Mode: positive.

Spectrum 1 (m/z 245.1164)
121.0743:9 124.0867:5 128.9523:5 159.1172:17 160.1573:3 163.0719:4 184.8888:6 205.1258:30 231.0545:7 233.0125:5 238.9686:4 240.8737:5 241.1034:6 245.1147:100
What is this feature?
Losses from the precursor: C3H2O3 to 159.1172. tR 185 s.

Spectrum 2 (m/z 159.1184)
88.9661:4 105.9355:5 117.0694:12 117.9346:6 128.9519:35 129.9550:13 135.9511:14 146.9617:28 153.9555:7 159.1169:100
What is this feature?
Ion formula probably C12H15+. May be an in-source fragment. tR 185 s.

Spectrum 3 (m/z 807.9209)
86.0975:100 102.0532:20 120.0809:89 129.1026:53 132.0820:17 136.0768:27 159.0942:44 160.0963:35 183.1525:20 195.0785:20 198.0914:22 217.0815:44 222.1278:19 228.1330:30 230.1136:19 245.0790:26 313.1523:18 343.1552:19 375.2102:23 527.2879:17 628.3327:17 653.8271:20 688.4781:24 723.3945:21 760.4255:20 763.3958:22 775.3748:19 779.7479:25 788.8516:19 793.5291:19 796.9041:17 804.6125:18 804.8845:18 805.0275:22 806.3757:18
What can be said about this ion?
Fragments with one fitting formula: 102.0532 C4H8NO2+, 86.0975 C5H12N+. Often a marker: 86.0975 (leucine or isoleucine immonium); isomers are possible. tR 213 s.

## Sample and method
Sample origin: Homo sapiens
MS platform: maXis
Preparation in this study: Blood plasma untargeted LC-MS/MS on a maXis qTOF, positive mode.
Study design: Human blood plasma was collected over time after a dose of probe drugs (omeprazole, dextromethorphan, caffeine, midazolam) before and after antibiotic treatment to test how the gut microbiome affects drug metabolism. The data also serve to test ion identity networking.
Sample: material: blood plasma; treatment: probe drugs (omeprazole, dextromethorphan, caffeine, midazolam); time: 030 min after dosing; clinical group: before antibiotics; method: LC-MS/MS positive mode maXis
Dataset: INN - Drug Metabolism Blood
